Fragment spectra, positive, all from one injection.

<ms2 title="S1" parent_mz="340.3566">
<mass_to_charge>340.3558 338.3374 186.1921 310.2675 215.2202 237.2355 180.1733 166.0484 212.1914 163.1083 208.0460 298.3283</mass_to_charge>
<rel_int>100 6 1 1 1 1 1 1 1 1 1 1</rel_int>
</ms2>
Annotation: Tentative composition C22H46NO+. A better scan would help confirm this. RT 551 s.

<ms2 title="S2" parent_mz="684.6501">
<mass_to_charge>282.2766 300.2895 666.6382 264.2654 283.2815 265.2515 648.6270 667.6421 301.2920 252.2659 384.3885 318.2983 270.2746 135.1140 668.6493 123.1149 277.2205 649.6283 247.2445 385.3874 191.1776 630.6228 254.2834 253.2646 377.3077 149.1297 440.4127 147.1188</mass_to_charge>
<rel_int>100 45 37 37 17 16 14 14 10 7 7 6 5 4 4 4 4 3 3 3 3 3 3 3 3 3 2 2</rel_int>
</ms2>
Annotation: Tentative composition C42H86NO5+. A better scan would help confirm this. RT 554 s.

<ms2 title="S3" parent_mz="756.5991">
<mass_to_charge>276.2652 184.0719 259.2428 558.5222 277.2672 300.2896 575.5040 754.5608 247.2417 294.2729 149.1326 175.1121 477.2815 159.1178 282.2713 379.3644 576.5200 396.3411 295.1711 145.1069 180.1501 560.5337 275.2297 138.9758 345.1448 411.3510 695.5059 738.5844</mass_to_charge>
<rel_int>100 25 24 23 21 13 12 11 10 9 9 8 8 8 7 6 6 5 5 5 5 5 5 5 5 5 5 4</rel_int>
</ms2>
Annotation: Tentative composition C43H82NO9+. Much of the strong signal is not assigned to this ion. RT 557 s.

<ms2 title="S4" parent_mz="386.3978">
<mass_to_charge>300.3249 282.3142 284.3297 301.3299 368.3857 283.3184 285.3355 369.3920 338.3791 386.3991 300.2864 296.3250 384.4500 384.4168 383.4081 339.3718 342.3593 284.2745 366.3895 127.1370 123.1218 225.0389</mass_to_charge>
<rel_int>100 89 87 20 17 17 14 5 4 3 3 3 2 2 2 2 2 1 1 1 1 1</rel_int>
<label>"C19H42NO+ loss of C5H10O" "C19H40N+" "C19H42N+" "" "C24H50NO+ loss of H2O" "" "" "" "" "C24H52NO2+ precursor" "" "" "" "" "" "" "" "" "" "" "" ""</label>
</ms2>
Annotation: Likely formula C24H51NO2 ([M+H]+, ion C24H52NO2+). RT 559 s.

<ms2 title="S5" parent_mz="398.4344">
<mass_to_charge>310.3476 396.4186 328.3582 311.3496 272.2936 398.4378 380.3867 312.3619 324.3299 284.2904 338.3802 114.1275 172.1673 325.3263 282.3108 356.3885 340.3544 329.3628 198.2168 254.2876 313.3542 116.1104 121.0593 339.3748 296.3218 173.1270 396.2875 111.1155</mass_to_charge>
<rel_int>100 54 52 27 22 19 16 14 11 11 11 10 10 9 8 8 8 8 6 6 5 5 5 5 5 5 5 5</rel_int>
<label>"C21H44N+ loss of C5H12O" "" "C21H46NO+ loss of C5H10" "" "C17H38NO+" "C26H56NO+ precursor" "" "C21H46N+ loss of C5H10O" "" "" "" "C7H16N+" "" "" "" "C23H50NO+ loss of C3H6" "" "" "" "" "" "" "" "" "" "" "" ""</label>
</ms2>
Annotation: Tentative composition C26H56NO+. A better scan would help confirm this. RT 561 s.

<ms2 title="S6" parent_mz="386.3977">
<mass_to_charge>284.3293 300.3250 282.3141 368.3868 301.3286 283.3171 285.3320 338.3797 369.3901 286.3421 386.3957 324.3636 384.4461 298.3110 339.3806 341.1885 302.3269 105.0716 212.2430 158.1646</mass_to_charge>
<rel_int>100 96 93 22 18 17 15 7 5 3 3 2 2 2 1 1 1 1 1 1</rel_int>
<label>"C19H42N+" "C19H42NO+ loss of C5H10O" "C19H40N+" "C24H50NO+ loss of H2O" "" "" "" "" "" "" "C24H52NO2+ precursor" "" "" "" "" "" "" "" "" ""</label>
</ms2>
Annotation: Likely formula C24H51NO2 ([M+H]+, ion C24H52NO2+). RT 562 s.

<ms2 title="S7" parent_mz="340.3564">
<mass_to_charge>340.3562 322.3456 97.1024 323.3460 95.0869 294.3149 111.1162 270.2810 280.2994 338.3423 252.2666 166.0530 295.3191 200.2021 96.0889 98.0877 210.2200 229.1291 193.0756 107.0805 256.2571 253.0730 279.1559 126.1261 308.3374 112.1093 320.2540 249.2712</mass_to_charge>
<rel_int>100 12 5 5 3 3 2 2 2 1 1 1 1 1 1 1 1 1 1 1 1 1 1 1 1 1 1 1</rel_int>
<label>"C22H46NO+ precursor" "C22H44N+ loss of H2O" "" "" "" "C20H40N+ loss of C2H6O" "C8H15+" "" "C19H38N+ loss of C3H8O" "" "C17H34N+ loss of C5H12O" "" "" "" "" "" "C14H28N+" "" "" "" "" "" "" "" "" "" "" ""</label>
</ms2>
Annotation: Likely formula C22H45NO ([M+H]+, ion C22H46NO+). RT 563 s.

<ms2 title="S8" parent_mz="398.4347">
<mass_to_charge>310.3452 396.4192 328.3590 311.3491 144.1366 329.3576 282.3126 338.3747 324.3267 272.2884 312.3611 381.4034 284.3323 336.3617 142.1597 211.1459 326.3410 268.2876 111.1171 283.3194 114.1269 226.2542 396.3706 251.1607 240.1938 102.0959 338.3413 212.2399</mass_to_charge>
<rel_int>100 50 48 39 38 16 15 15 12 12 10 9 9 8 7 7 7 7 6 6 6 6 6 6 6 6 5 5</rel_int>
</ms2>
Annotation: Tentative composition C26H56NO+. A better scan would help confirm this. RT 564 s.

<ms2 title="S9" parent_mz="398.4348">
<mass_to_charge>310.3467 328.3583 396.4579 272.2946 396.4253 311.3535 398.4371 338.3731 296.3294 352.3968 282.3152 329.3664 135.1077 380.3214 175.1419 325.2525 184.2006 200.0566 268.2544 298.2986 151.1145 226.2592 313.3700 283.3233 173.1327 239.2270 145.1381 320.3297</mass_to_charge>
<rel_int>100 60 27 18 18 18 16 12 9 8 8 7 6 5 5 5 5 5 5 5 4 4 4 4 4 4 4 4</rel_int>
<label>"C21H44N+ loss of C5H12O" "C21H46NO+ loss of C5H10" "" "C17H38NO+" "" "" "C26H56NO+ precursor" "" "C20H42N+" "" "C19H40N+" "" "" "" "" "" "" "" "" "" "" "" "" "" "" "" "" ""</label>
</ms2>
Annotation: Tentative composition C26H56NO+. A better scan would help confirm this. RT 565 s.

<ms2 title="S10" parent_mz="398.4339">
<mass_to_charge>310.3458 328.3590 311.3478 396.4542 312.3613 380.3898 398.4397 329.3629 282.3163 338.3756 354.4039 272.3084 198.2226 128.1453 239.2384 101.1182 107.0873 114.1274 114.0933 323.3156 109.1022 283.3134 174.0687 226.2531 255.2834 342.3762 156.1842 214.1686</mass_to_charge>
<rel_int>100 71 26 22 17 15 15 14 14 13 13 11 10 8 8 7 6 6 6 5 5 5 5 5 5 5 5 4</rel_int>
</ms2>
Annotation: Tentative composition C26H56NO+. A better scan would help confirm this. RT 566 s.

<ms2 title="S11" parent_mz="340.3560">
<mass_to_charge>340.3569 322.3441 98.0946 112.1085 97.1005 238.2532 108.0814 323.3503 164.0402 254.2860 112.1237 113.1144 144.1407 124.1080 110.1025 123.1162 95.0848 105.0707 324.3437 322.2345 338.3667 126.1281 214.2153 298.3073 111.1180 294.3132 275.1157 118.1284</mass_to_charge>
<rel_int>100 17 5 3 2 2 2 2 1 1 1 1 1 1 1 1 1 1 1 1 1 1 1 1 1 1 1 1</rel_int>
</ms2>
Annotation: Ion formula C22H46NO+; adduct and structure open. A better scan would help confirm this. RT 570 s.

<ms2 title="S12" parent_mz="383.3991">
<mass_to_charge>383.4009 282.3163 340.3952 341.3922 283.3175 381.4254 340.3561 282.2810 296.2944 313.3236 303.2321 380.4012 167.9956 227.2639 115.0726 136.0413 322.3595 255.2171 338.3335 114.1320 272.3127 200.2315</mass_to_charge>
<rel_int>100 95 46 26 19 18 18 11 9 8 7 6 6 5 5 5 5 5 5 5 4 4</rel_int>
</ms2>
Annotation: Ion formula C24H51N2O+; adduct and structure open. A better scan would help confirm this. RT 570 s.

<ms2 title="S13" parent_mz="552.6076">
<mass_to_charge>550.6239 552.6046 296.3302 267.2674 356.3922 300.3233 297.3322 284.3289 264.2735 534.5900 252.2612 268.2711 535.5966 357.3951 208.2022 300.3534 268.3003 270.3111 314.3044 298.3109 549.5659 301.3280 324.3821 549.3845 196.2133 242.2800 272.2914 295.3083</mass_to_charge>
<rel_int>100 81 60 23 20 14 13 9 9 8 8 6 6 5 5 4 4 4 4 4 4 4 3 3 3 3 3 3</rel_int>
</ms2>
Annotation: Tentative composition C37H78NO+. RT 570 s.

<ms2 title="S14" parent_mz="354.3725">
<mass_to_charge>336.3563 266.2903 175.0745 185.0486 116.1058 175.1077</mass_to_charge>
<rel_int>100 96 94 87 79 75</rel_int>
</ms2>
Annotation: Tentative composition C23H48NO+. A better scan would help confirm this. RT 574 s.

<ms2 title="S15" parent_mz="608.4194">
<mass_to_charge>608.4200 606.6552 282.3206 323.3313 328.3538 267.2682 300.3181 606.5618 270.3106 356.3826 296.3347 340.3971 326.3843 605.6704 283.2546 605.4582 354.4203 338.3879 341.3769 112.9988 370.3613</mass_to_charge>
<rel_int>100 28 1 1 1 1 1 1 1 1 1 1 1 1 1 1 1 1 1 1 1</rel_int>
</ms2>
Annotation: Tentative composition C36H60NNaO3P+. This ion alone may not settle the call. RT 580 s.

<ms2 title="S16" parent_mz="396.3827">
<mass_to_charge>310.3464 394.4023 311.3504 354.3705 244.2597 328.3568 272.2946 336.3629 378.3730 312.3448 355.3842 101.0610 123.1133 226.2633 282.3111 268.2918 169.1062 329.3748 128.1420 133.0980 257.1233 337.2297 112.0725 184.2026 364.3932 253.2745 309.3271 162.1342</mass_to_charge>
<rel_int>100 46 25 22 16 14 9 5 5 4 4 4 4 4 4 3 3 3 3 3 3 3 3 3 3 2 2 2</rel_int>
<label>"C21H44N+ loss of C4H6O2" "" "" "C23H48NO+ loss of C2H2O" "" "C21H46NO+ loss of C4H4O" "C17H38NO+" "C23H46N+ loss of C2H4O2" "C25H48NO+ loss of H2O" "" "" "" "" "" "" "" "" "" "" "" "" "" "" "" "" "" "" ""</label>
</ms2>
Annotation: Tentative composition C25H50NO2+. A better scan would help confirm this. RT 581 s.

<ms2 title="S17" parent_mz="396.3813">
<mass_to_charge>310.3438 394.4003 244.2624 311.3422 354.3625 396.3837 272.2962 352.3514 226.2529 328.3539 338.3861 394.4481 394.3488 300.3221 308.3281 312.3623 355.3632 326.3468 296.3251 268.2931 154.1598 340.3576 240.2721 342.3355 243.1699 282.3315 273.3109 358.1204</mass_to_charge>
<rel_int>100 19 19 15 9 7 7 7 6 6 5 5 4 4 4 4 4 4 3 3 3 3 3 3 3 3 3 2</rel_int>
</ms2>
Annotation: Tentative composition C25H50NO2+. A better scan would help confirm this. RT 582 s.

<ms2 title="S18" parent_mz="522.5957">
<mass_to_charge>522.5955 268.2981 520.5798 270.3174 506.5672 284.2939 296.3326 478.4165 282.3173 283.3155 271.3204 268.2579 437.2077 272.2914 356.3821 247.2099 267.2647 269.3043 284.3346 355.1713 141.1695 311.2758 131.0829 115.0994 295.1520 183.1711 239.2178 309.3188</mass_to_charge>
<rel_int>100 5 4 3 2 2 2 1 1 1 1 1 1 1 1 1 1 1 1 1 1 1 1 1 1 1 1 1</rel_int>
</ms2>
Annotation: Ion formula C36H76N+; adduct and structure open. RT 583 s.

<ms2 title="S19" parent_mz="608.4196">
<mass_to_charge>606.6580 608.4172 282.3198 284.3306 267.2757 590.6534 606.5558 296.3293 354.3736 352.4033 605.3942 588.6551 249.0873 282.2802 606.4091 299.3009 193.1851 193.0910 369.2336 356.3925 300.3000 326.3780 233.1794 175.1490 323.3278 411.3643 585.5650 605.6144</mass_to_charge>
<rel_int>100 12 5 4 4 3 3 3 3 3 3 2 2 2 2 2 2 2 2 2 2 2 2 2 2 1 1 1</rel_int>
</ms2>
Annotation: Tentative composition C36H60NNaO3P+. This ion alone may not settle the call. RT 583 s.

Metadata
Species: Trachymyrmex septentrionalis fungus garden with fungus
Instrument: maXis
This injection: method: C18 reverse phase, ESI positive, maXis Q-TOF; extract: dichloromethane-methanol 2:1; strain: JKS1884; material: fungus garden
Dataset: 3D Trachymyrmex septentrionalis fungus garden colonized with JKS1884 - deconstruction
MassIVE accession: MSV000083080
